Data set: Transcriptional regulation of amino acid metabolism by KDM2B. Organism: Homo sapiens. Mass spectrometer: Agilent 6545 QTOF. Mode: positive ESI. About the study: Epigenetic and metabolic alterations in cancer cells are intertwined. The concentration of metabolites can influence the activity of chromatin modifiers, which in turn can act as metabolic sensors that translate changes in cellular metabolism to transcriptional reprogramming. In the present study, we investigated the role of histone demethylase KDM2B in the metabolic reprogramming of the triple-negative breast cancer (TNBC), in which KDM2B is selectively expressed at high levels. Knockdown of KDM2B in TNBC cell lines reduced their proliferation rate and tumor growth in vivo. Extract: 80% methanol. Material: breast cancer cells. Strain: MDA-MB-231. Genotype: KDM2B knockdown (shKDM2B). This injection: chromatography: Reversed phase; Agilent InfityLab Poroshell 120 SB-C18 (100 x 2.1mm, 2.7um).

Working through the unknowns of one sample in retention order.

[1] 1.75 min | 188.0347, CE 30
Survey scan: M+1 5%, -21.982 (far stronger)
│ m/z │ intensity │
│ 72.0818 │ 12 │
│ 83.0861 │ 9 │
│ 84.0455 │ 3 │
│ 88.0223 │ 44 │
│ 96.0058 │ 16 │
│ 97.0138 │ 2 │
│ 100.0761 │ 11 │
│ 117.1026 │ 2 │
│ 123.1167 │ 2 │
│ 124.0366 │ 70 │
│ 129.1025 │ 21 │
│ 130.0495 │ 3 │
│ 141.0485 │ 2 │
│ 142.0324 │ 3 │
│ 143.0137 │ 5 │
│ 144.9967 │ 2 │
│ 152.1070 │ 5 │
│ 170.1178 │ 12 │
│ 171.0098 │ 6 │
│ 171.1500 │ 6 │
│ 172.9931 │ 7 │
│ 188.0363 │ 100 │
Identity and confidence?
Assigned ions: 124.0366 C4H7NNaO2+, 88.0223 C3H6NS+. [M+Na]+ of C5H11NO3S; best candidate, uncertain: Methionine sulfoxide, C[S+]([O-])CCC(N)C(=O)O. (p = 0.64).
Ranked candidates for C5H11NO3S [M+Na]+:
64% Methionine sulfoxide, C[S+]([O-])CCC(N)C(=O)O
36% something else

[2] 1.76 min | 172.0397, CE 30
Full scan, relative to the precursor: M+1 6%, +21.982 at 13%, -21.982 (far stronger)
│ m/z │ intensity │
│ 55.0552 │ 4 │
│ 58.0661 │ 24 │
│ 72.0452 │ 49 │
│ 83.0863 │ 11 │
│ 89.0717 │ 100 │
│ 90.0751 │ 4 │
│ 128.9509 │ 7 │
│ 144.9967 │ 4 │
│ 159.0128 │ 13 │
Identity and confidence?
Ion formula C5H11NNaO2S+; adduct and structure open. This ion alone may not settle the call.

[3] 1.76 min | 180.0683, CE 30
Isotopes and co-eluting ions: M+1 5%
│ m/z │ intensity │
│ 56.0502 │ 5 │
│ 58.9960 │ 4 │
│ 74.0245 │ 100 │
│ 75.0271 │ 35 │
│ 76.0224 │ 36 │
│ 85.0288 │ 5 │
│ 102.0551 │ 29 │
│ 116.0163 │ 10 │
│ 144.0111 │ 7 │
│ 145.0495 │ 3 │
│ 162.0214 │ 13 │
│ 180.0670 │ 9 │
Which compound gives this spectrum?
Ion C6H14NO3S+, likely [M+H]+ of C6H13NO3S; structure open. (p = 0.85)

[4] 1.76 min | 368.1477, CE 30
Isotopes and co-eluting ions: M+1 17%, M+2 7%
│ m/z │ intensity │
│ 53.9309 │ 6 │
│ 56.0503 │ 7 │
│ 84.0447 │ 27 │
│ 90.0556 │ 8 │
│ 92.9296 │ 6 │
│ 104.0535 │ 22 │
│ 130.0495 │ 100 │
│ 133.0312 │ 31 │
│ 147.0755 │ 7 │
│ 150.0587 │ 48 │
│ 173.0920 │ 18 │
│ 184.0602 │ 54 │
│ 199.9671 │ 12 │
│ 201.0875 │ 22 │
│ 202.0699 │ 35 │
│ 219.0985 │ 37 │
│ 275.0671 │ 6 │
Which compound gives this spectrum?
Low-mass fragments fit 173.0920 C7H13N2O3+, 90.0556 C3H8NO2+, 84.0447 C4H6NO+, 56.0503 C3H6N+.

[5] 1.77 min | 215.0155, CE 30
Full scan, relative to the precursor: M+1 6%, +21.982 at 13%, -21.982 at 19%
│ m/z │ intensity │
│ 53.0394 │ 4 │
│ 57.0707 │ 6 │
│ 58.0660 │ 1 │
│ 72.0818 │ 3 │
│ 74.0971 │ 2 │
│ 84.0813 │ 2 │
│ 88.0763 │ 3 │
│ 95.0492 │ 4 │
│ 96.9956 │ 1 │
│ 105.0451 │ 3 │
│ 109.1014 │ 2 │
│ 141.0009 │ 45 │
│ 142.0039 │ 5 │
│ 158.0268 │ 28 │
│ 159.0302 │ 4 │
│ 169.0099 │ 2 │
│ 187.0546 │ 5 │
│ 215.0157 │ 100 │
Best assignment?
Best ion formula, uncertain: C6H8NaO7+.

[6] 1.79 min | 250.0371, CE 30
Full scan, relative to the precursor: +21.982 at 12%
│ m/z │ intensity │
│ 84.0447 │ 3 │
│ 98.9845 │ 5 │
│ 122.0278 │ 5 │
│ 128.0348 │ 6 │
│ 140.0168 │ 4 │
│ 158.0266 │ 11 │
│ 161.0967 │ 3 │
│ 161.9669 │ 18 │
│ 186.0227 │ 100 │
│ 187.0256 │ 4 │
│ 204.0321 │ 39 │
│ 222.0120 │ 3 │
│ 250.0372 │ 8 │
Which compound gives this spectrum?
Ion C8H12NO6S+, likely [M+H]+ of C8H11NO6S; structure open. (p = 0.83).
Ranked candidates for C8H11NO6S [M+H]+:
37% 2-(2-carboxyethyl)-1,3-thiazolidine-2,4-dicarboxylic acid, O=C(O)CCC1(C(=O)O)NC(C(=O)O)CS1
63% something else

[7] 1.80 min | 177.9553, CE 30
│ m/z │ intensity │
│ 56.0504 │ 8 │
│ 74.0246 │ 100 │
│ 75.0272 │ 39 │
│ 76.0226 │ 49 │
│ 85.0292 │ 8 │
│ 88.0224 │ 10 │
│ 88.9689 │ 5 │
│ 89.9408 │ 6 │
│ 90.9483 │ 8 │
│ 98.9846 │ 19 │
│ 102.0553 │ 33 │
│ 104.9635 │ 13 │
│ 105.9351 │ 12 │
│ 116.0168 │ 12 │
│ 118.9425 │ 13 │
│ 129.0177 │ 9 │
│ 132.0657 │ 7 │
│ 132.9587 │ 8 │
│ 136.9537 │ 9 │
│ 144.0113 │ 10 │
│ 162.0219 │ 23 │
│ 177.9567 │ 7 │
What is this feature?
Likely inorganic or metal-containing ion. A better scan would help confirm this. (p = 0.78)

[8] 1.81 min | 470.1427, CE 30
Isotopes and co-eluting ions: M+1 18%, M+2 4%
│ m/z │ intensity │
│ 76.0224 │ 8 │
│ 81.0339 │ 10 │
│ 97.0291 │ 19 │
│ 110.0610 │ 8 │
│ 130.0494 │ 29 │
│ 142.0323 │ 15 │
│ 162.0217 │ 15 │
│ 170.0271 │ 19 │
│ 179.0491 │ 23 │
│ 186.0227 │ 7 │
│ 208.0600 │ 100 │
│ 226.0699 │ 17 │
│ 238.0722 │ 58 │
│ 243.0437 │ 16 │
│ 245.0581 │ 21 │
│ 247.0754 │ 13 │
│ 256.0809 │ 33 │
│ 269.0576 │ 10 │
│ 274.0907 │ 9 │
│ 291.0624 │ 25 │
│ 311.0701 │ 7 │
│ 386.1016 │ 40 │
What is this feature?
Fragment formulas: 386.1016 C15H20N3O7S+, 238.0722 C11H12NO5+. Ion C16H28N3O11S+, likely [M+H]+ of C16H27N3O11S; structure open. Likely class: Carboxylic acids and derivatives. (p = 0.92).
Ranked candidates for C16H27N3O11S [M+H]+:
7% O=C(O)CNC(=O)C(CS)NC(=O)CCC(NCC(=O)C(O)C(O)C(O)CO)C(=O)O (in silico)
6% O=CC(NC(CCC(=O)NC(CS)C(=O)NCC(=O)O)C(=O)O)C(O)C(O)C(O)CO (in silico)
87% something else

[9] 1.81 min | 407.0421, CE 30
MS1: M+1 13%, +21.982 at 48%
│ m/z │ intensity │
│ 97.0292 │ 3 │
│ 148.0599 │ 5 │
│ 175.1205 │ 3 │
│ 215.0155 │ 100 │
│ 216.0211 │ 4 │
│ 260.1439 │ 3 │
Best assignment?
Ion formula C12H16NaO14+; adduct and structure open. This ion alone may not settle the call.

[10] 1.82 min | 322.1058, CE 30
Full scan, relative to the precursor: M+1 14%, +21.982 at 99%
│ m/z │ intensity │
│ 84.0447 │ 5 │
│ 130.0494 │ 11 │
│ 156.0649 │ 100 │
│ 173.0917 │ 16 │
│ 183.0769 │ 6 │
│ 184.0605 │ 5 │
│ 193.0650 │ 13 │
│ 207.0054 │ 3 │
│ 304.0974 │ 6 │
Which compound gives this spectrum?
Losses from the precursor: C5H7NO3 to 193.0650. Low-mass fragments fit 84.0447 C4H6NO+.

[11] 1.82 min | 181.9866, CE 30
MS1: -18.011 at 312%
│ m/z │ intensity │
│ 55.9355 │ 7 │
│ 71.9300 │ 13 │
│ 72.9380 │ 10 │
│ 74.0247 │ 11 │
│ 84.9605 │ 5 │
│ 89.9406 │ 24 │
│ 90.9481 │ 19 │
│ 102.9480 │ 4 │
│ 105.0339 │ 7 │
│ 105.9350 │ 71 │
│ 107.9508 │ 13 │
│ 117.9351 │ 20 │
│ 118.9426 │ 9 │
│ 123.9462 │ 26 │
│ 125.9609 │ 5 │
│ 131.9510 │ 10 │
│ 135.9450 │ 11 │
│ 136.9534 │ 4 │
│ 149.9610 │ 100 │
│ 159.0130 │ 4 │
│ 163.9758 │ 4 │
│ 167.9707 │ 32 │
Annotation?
Likely inorganic or metal-containing ion. (p = 0.80)

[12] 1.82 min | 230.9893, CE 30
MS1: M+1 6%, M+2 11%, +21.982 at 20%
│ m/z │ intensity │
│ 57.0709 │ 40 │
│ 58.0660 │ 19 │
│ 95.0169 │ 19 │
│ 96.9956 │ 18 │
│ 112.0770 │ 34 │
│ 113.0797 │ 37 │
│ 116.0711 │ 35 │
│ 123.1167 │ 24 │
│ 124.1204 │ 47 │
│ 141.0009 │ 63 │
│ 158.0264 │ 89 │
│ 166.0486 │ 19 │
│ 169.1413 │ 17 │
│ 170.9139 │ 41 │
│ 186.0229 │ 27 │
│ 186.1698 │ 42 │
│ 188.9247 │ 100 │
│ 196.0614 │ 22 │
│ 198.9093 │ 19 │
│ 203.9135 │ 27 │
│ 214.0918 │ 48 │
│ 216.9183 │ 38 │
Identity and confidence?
Ion formula C6H8KO7+; adduct and structure open. This ion alone may not settle the call. Much of the strong signal is not assigned to this ion.

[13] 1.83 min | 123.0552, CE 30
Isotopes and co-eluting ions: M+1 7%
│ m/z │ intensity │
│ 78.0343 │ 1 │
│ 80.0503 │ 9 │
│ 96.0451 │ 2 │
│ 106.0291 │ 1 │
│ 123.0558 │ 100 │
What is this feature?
Peaks explained: 106.0291 C6H4NO+, 96.0451 C5H6NO+, 80.0503 C5H6N+, 78.0343 C5H4N+. [M+H]+ of C6H6N2O, probably Nicotinamide, NC(=O)c1cccnc1. Likely class: Pyridines and derivatives. (p = 0.90).
Ranked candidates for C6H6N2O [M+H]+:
90% Nicotinamide, NC(=O)c1cccnc1
10% something else

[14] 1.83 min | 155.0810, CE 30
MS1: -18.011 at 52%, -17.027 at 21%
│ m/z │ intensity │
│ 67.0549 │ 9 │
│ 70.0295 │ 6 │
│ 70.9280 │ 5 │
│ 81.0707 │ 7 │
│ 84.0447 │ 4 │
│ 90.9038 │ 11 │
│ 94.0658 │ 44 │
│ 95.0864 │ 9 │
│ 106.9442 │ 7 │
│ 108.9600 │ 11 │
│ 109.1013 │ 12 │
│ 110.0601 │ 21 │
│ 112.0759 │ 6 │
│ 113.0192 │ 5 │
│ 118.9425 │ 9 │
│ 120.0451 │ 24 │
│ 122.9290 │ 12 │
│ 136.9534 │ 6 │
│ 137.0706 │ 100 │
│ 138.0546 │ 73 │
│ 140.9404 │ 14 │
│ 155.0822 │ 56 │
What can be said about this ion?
Fragments: 138.0546 C7H8NO2+, 137.0706 C7H9N2O+, 120.0451 C7H6NO+, 110.0601 C6H8NO+, 94.0658 C6H8N+, 67.0549 C5H7+. Ion C7H11N2O2+, likely [M+H]+ of C7H10N2O2; structure open. (p = 0.75)

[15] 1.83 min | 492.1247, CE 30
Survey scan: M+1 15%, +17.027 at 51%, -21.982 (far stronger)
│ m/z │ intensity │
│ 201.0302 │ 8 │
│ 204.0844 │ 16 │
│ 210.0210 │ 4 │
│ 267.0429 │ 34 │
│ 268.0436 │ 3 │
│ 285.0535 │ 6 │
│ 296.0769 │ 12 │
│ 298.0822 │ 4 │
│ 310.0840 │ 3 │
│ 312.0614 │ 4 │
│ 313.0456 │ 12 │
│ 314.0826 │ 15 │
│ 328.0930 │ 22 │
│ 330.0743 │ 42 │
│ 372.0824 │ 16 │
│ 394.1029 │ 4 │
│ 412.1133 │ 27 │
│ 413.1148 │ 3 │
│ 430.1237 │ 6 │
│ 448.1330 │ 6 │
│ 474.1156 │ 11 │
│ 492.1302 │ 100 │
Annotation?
Main product ions: 330.0743 C10H17N3NaO6S+, 296.0769 C13H14NO7+, 267.0429 C9H12N2NaO4S+. Ion C16H27N3NaO11S+, likely [M+Na]+ of C16H27N3O11S; structure open. Likely class: Carboxylic acids and derivatives. (p = 0.81).
Ranked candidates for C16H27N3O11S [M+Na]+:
15% O=C(O)CNC(=O)C(CS)NC(=O)CCC(NC1OC(CO)C(O)C(O)C1O)C(=O)O
3% O=C(O)CNC(=O)C(CS)NC(=O)CCC(NCC1(O)OCC(O)C(O)C1O)C(=O)O
82% something else
